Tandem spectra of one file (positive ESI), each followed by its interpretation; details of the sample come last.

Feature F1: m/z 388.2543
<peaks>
87.0441=3%
89.0598=100% C4H9O2+ from *CCOCCO
90.0631=4%
133.0860=60% C6H13O3+ from *CCOCCOCCO
134.0894=4%
177.1123=16% C8H17O4+ from *CCOCCOCCOCCO
221.1387=2%
283.1749=2%
371.2279=17% C16H35O9+ loss of NH3
372.2318=3%
</peaks>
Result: [M+NH4]+ of C16H34O9, probably Octaethylene glycol, OCCOCCOCCOCCOCCOCCOCCOCCO. Estimated probability 0.90. Eluted at 1.8 min.
Ranked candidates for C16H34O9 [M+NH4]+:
- 90% Octaethylene glycol, OCCOCCOCCOCCOCCOCCOCCOCCO
- 10% not listed

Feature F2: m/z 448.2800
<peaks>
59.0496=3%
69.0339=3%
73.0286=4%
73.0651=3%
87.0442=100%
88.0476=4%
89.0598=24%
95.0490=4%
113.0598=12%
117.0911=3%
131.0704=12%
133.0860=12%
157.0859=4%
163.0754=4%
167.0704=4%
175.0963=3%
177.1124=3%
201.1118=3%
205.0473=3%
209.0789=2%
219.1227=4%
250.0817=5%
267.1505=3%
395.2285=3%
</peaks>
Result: Small ions: 133.0860 C6H13O3+, 131.0704 C6H11O3+, 113.0598 C6H9O2+, 89.0598 C4H9O2+, 87.0442 C4H7O2+. Often a marker: 89.0598 (polyethylene glycol unit); isomers are possible. Tentative formulas, best first: C24H38N3O5+ (score 0.35, explains 90%). Eluted at 1.8 min.

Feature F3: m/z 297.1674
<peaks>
81.0700=1% C6H9+
85.0649=4% C5H9O+
87.0440=1% C4H7O2+
93.0699=1% C7H9+
95.0494=2% C6H7O+
95.0855=1% C7H11+
97.0647=1% C6H9O+
99.0441=3% C5H7O2+
107.0854=1% C8H11+
109.0648=2% C7H9O+
111.0803=1% C7H11O+
121.0646=1% C8H9O+
123.0430=1%
123.0807=2% C8H11O+
125.0594=1% C7H9O2+
135.0802=1% C9H11O+
137.0595=1% C8H9O2+
149.0960=1% C10H13O+
151.0754=1% C9H11O2+
166.0599=2%
167.0701=1%
177.0912=1% C11H13O2+
181.0491=1%
191.0708=1%
219.1015=1%
279.1209=1%
279.1574=2% C14H24NaO4+ loss of H2O
297.1665=100% precursor
</peaks>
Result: Likely formula C14H26O5 ([M+Na]+, ion C14H26NaO5+). A better scan would help confirm this. Estimated probability 0.76. Eluted at 1.9 min.

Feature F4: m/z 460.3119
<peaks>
85.0284=5% C4H5O2+
87.0443=7% C4H7O2+
89.0598=100% C4H9O2+
90.0631=5%
103.0392=30% C4H7O3+
109.0282=5% C6H5O2+
109.0653=5% C7H9O+
111.0449=3%
123.0438=5% C7H7O2+
127.0395=8% C6H7O3+
133.0862=88% C6H13O3+
140.0683=6%
177.1125=30% C8H17O4+
229.0756=4%
250.8136=3%
370.7943=4%
389.1931=3%
415.2550=29% C18H39O10+ loss of C2H7N
436.4613=4%
447.3479=5%
460.3131=5% precursor
</peaks>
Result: Tentatively PEG-10EO, CCOCCOCCOCCOCCOCCOCCOCCOCCOCCO (C20H42O10, [M+NH4]+). Estimated probability 0.52. Eluted at 1.9 min.
Ranked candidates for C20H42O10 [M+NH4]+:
- 52% PEG-10EO, CCOCCOCCOCCOCCOCCOCCOCCOCCOCCO
- 48% not listed

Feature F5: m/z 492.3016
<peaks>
59.0497=2%
73.0287=6% C3H5O2+
87.0442=100% C4H7O2+
88.0474=5%
89.0598=31% C4H9O2+
95.0492=5% C6H7O+
113.0598=15% C6H9O2+
117.0910=4% C6H13O2+
124.0869=5%
131.0706=12% C6H11O3+
133.0861=19% C6H13O3+
157.0860=4% C8H13O3+
175.0966=4% C8H15O4+
181.0497=10% C9H9O4+
205.0475=2%
267.1574=2%
283.1519=4%
447.3474=4%
</peaks>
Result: [M+NH4]+ of C20H42O12; a weak lead is OCCOCCOCCOCCOCCOOCCOCCOCCOCCOCCO or something close to it. Estimated probability 0.52. Eluted at 1.9 min.
Ranked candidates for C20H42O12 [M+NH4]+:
- 19% OCCOCCOCCOCCOCCOOCCOCCOCCOCCOCCO
- 81% not listed

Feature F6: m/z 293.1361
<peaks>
59.0496=5% C3H7O+
71.0494=9% C4H7O+
81.0701=7% C6H9+
85.0648=5% C5H9O+
93.0700=5% C7H9+
95.0493=8% C6H7O+
95.0855=5% C7H11+
97.0649=12% C6H9O+
99.0442=19% C5H7O2+
101.0597=6% C5H9O2+
107.0854=7% C8H11+
109.0649=8% C7H9O+
111.0807=11% C7H11O+
113.0595=6% C6H9O2+
119.0856=5% C9H11+
123.0804=7% C8H11O+
125.0598=9% C7H9O2+
125.0961=5% C8H13O+
127.0755=5% C7H11O2+
133.1009=5% C10H13+
139.0752=6% C8H11O2+
149.0961=5% C10H13O+
163.1121=5% C11H15O+
165.0909=6% C10H13O2+
235.0945=6% C11H16NaO4+ loss of C3H6O
257.1377=5% C13H21O5+ loss of CHNa
275.1252=9% C14H20NaO4+ loss of H2O
293.1356=100% precursor
</peaks>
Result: Best ion formula, uncertain: C14H22NaO5+. Estimated probability 0.63. Eluted at 1.9 min.

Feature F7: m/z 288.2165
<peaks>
56.0500=7%
67.0546=6% C5H7+
81.0702=5% C6H9+
83.0495=5% C5H7O+
95.0492=5% C6H7O+
95.0858=7% C7H11+
99.0442=13% C5H7O2+
101.0598=18% C5H9O2+
109.0650=5% C7H9O+
109.1013=19% C8H13+
119.0857=9% C9H11+
123.0808=7% C8H11O+
125.0963=8% C8H13O+
137.0962=12% C9H13O+
143.1071=9% C8H15O2+
149.0964=24% C10H13O+
154.1229=100% C9H16NO+
172.1334=11% C9H18NO2+
189.1270=5% C13H17O+ loss of C2H13NO3
207.1383=47% C13H19O2+ loss of C2H11NO2
208.1418=8%
225.1489=14% C13H21O3+ loss of C2H9NO
228.1598=16% C12H22NO3+ loss of C3H8O
229.1441=8% C12H21O4+ loss of C3H9N
235.1337=6%
246.1702=32% C12H24NO4+ loss of C3H6
253.1076=5%
271.1656=10%
</peaks>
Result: Best ion formula, uncertain: C15H30NO4+. Estimated probability 0.65. Eluted at 1.8 min.

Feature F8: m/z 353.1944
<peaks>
81.0703=1% C6H9+
85.0284=1% C4H5O2+
85.0650=1% C5H9O+
95.0491=1% C6H7O+
97.0651=1% C6H9O+
99.0441=2% C5H7O2+
103.0391=3% C4H7O3+
105.0695=1% C8H9+
107.0859=1% C8H11+
109.0648=1% C7H9O+
123.0438=2% C7H7O2+
123.0806=1% C8H11O+
125.0598=1% C7H9O2+
127.0753=1% C7H11O2+
131.0704=3% C6H11O3+
148.0873=1%
167.0705=1% C9H11O3+
181.0488=1% C9H9O4+
209.1173=1% C12H17O3+
219.1010=1%
229.0747=1%
230.1398=5%
279.1193=1% C13H20NaO5+ loss of C4H10O
295.1155=1% C13H20NaO6+ loss of C4H10
335.1476=3%
335.1848=2%
336.1885=1%
353.1944=100% precursor
</peaks>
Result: Best ion formula, uncertain: C17H30NaO6+. A better scan would help confirm this. Estimated probability 0.77. Eluted at 1.9 min.

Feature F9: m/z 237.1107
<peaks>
71.0494=5% C4H7O+
81.0700=4% C6H9+
86.0601=7%
87.0443=7% C4H7O2+
93.0699=4% C7H9+
95.0493=8% C6H7O+
97.0648=5% C6H9O+
99.0441=11% C5H7O2+
109.0648=13% C7H9O+
114.0662=15%
121.0650=5% C8H9O+
131.0492=25% C9H7O+
131.0855=5% C10H11+
135.0442=17% C8H7O2+
135.0804=5% C9H11O+
137.0967=6% C9H13O+
149.0965=8% C10H13O+ loss of CH5NaO3
159.0808=7% C11H11O+ loss of H7NaO3
173.0963=5%
175.0758=11%
177.0910=16% C11H13O2+ loss of H5NaO2
178.0854=10%
191.1067=11%
192.1019=8%
219.1021=15%
219.1380=4%
220.0968=12%
237.1100=100% precursor
</peaks>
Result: Likely formula C11H18O4 ([M+Na]+, ion C11H18NaO4+). Another ion of the same compound would help confirm this. Estimated probability 0.74. Eluted at 1.8 min.

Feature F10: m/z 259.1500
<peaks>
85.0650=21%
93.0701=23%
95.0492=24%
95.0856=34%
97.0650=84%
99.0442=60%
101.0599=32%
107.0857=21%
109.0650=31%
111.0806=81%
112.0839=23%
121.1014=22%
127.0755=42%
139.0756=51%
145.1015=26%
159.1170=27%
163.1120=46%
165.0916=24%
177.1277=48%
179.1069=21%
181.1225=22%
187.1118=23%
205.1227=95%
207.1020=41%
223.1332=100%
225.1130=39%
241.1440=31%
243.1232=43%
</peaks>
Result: Small ions: 159.1170 C12H15+, 145.1015 C11H13+, 121.1014 C9H13+, 107.0857 C8H11+, 95.0856 C7H11+, 93.0701 C7H9+. Eluted at 1.9 min.

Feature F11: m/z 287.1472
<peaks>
95.0493=4%
99.0441=6% C5H7O2+
101.0598=5% C5H9O2+
107.0492=30% C7H7O+
108.0526=2%
125.0598=5% C7H9O2+
135.0805=16% C9H11O+
149.0963=7% C10H13O+
163.0755=48%
164.0789=7%
165.0905=2%
167.0704=100% C9H11O3+
168.0739=10%
180.0781=2%
183.1011=3%
193.0862=9% C11H13O3+ loss of C3H10O3
195.1018=38% C11H15O3+ loss of C3H8O3
196.1051=5%
207.1024=3%
207.1381=12% C13H19O2+ loss of CH4O4
209.1172=6% C12H17O3+ loss of C2H6O3
211.0969=6% C11H15O4+ loss of C3H8O2
213.1124=33% C11H17O4+ loss of C3H6O2
214.1155=4%
225.1491=2%
235.0964=6% C13H15O4+ loss of CH8O2
253.1070=12% C13H17O5+ loss of CH6O
271.1181=5% C13H19O6+ loss of CH4
</peaks>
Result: Likely formula C14H22O6 ([M+H]+, ion C14H23O6+). Estimated probability 0.86. Eluted at 1.8 min.
Ranked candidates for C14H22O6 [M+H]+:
- 14% COc1cc(CCCO)cc(OC)c1OC(CO)CO
- 86% not listed

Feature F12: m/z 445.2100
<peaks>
85.0286=9% C4H5O2+
87.0443=34% C4H7O2+
89.0599=100% C4H9O2+
95.0492=8% C6H7O+
102.0915=76%
103.0391=98% C4H7O3+
111.0441=12% C6H7O2+
123.1169=13% C9H15+
127.0391=9% C6H7O3+
131.0702=8% C6H11O3+
133.0862=62% C6H13O3+
140.0685=45%
147.0653=17% C6H11O4+
147.0802=5% C10H11O+
159.0807=7% C11H11O+
159.1167=8% C12H15+
175.0752=10% C11H11O2+
177.1120=12% C8H17O4+
187.1113=8% C13H15O+
191.0914=10% C8H15O5+
193.0866=23% C11H13O3+
199.1122=13% C14H15O+
217.1226=9% C14H17O2+
229.1228=10% C15H17O2+
231.1035=6%
247.1319=18% C15H19O3+
265.1435=100% C15H21O4+
266.1451=17%
</peaks>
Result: [M+H]+ of C21H32O10; a weak lead is dihydrophaseic acid 4-O-glucoside, CC(C=CC1(O)C2(C)COC1(C)CC(OC1OC(CO)C(O)C(O)C1O)C2)=CC(=O)O or something close to it. Estimated probability 0.56. Eluted at 1.8 min.
Ranked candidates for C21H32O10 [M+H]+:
- 27% dihydrophaseic acid 4-O-glucoside, CC(C=CC1(O)C2(C)COC1(C)CC(OC1OC(CO)C(O)C(O)C1O)C2)=CC(=O)O
- 73% not listed

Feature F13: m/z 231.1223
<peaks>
62.0605=17%
83.0858=46% C6H11+
87.0442=99% C4H7O2+
93.0701=15% C7H9+
99.0442=22% C5H7O2+
107.0857=34% C8H11+
111.0805=32% C7H11O+
127.0755=20% C7H11O2+
133.1014=28% C10H13+ loss of CH6O5
137.0964=34% C9H13O+ loss of C2H6O4
141.0547=18% C7H9O3+ loss of C4H10O2
151.1120=54% C10H15O+ loss of CH4O4
153.0911=26% C9H13O2+ loss of C2H6O3
155.1072=16% C9H15O2+ loss of C2H4O3
161.0964=17%
167.1073=22% C10H15O2+ loss of CH2O2 + H2O
172.0972=51%
175.0967=32% C8H15O4+ loss of C3H4O
177.0914=38% C11H13O2+ loss of 3 H2O
179.1070=90%
184.1700=32%
195.1019=34% C11H15O3+ loss of 2 H2O
196.1334=69%
197.1176=100%
213.1120=39% C11H17O4+ loss of H2O
214.1441=89%
215.1284=33%
231.1224=18% precursor
</peaks>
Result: Likely formula C11H18O5 ([M+H]+, ion C11H19O5+). A better scan would help confirm this. Estimated probability 0.72. Eluted at 1.9 min.
Ranked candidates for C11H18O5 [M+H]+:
- 9% 8-(oxiran-2-ylmethoxy)-8-oxooctanoic acid, O=C(O)CCCCCCC(=O)OCC1CO1
- 91% not listed

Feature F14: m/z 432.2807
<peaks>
87.0442=5% C4H7O2+
89.0598=100% C4H9O2+ from *CCOCCO
90.0631=4%
131.0702=2%
133.0861=61% C6H13O3+ from *CCOCCOCCO
134.0893=4%
177.1124=16% C8H17O4+ from *CCOCCOCCOCCO
221.1390=3%
415.2544=11% C18H39O10+ loss of NH3
416.2578=2%
</peaks>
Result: [M+NH4]+ of C18H38O10, probably Nonaethylene glycol, OCCOCCOCCOCCOCCOCCOCCOCCOCCO. Estimated probability 0.88. Eluted at 1.9 min.
Ranked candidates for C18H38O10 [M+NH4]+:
- 88% Nonaethylene glycol, OCCOCCOCCOCCOCCOCCOCCOCCOCCO
- 12% not listed

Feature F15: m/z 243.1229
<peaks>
71.0495=16% C4H7O+
81.0701=21% C6H9+
95.0492=92% C6H7O+
95.0856=28% C7H11+
99.0441=49% C5H7O2+
101.0598=29% C5H9O2+
105.0699=17% C8H9+
107.0856=34% C8H11+
109.0649=31% C7H9O+
119.0856=15% C9H11+
121.1012=16% C9H13+
123.0805=100% C8H11O+
125.0961=34% C8H13O+
141.0910=21% C8H13O2+
143.1068=25% C8H15O2+
149.0963=83% C10H13O+ loss of C2H6O4
151.0755=29% C9H11O2+ loss of C3H8O3
153.0911=42% C9H13O2+ loss of C3H6O3
155.0704=12% C8H11O3+ loss of C4H8O2
167.1067=20% C10H15O2+ loss of C2H4O3
187.0966=12% C9H15O4+ loss of C3H4O
189.1274=12%
207.0654=13%
207.1381=78%
208.1415=12%
225.0764=11%
225.1486=14%
243.1231=16% precursor
</peaks>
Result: Likely formula C12H18O5 ([M+H]+, ion C12H19O5+). Estimated probability 0.87. Eluted at 1.8 min.

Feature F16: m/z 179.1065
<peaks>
56.9653=4%
91.0543=9% C7H7+ loss of C4H8O2
93.0700=5% C7H9+ loss of C4H6O2
95.0492=4% C6H7O+ loss of C5H8O
95.0856=5% C7H11+ loss of C4H4O2
105.0700=15% C8H9+ loss of C3H6O2
107.0855=4%
109.0649=4% C7H9O+ loss of C4H6O
109.1011=3%
119.0491=8% C8H7O+ loss of C3H8O
119.0856=33% C9H11+ loss of C2H4O2
120.0888=3%
121.0650=3%
123.0807=4%
133.0650=4% C9H9O+ loss of C2H6O
133.1013=100% C10H13+ loss of CH2O2
134.1046=12%
135.0805=3%
137.0598=43% C8H9O2+ loss of C3H6
137.0960=9% C9H13O+ loss of C2H2O
138.0634=4%
147.0442=5%
150.0545=8%
151.1120=6% C10H15O+ loss of CO
161.0600=6%
161.0963=9% C11H13O+ loss of H2O
175.0280=5%
179.1067=20% precursor
</peaks>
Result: Likely formula C11H14O2 ([M+H]+, ion C11H15O2+). Estimated probability 0.74. Eluted at 1.8 min.
Ranked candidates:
- 19% Loliolide, CC1(C)CC(O)CC2(C)OC(=O)C=C12 as [M+H-H2O]+
- 4% 4a,7-dimethyl-6,8a-dihydro-5H-chromen-2-one, CC1=CC2OC(=O)C=CC2(C)CC1 as [M+H]+
- 77% not listed

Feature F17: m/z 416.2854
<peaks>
87.0440=4% C4H7O2+
89.0598=94% C4H9O2+
90.0631=4%
103.0388=2%
107.0702=3%
117.0910=3%
133.0860=77% C6H13O3+
134.0895=5%
177.1122=25% C8H17O4+
217.0864=2%
221.1380=3%
231.0605=100%
283.1742=4% C12H27O7+
327.1998=3%
371.2280=34% C16H35O9+ loss of C2H7N
372.2321=8%
416.2861=7% precursor
</peaks>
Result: Likely formula C18H38O9 ([M+NH4]+, ion C18H42NO9+). Estimated probability 0.81. Eluted at 1.8 min.
Ranked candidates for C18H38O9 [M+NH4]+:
- 41% 3,6,9,12,15,18,21,24-octaoxahexacosan-1-ol, CCOCCOCCOCCOCCOCCOCCOCCOCCO
- 59% not listed

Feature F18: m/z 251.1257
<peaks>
59.0497=15% C3H7O+
69.0338=6% C4H5O+
71.0495=7% C4H7O+
81.0701=10% C6H9+
93.0701=10% C7H9+
95.0492=9% C6H7O+
95.0856=8% C7H11+
99.0443=10% C5H7O2+
101.0598=7% C5H9O2+
105.0700=8% C8H9+
109.0651=12% C7H9O+
111.0807=7% C7H11O+
121.0649=7% C8H9O+
123.0806=12% C8H11O+
125.0597=7% C7H9O2+
133.1012=7% C10H13+
135.0805=6% C9H11O+
145.1011=8% C11H13+
161.0965=6% C11H13O+ loss of CH7NaO3
169.1225=11% C10H17O2+ loss of C2H3NaO2
173.0961=6% C12H13O+ loss of H7NaO3
187.1119=7%
191.1073=8% C12H15O2+ loss of H5NaO2
205.1225=8%
209.0791=24% C9H14NaO4+ loss of C3H6
233.1175=13%
234.0764=6%
251.1258=100% precursor
</peaks>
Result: Best ion formula, uncertain: C12H20NaO4+. A better scan would help confirm this. Estimated probability 0.85. Eluted at 1.8 min.

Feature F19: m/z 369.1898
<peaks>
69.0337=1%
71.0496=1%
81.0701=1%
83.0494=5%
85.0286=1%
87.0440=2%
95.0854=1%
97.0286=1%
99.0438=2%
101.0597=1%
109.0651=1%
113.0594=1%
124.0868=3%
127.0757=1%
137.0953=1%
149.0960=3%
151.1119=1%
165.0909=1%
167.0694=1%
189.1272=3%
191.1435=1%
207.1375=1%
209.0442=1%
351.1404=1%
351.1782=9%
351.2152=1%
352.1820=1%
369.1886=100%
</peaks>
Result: Precursor loses H2O to 351.1782, C6H10O5 to 207.1375, C6H12O6 to 189.1272. Small ions: 151.1119 C10H15O+, 149.0960 C10H13O+, 127.0757 C7H11O2+, 124.0868 C6H10N3+, 109.0651 C7H9O+, 101.0597 C5H9O2+, 97.0286 C5H5O2+, 95.0854 C7H11+, 87.0440 C4H7O2+, 85.0286 C4H5O2+, 83.0494 C5H7O+, 81.0701 C6H9+, 71.0496 C4H7O+, 69.0337 C4H5O+. Tentative formulas, best first: C13H30N4O6P+ (score 0.48, explains 92%); C17H30NaO7+ (score 0.33, explains 78%); C18H26N4NaO3+ (score 0.11, explains 92%). Eluted at 1.8 min.

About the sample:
Sample origin: Homo sapiens
Mass spectrometer: Q Exactive
This injection: extract: ethanol-water (9:1); time: day 3; material: oral cavity swab; method: C18 reverse phase, positive ESI, Q Exactive
Accession: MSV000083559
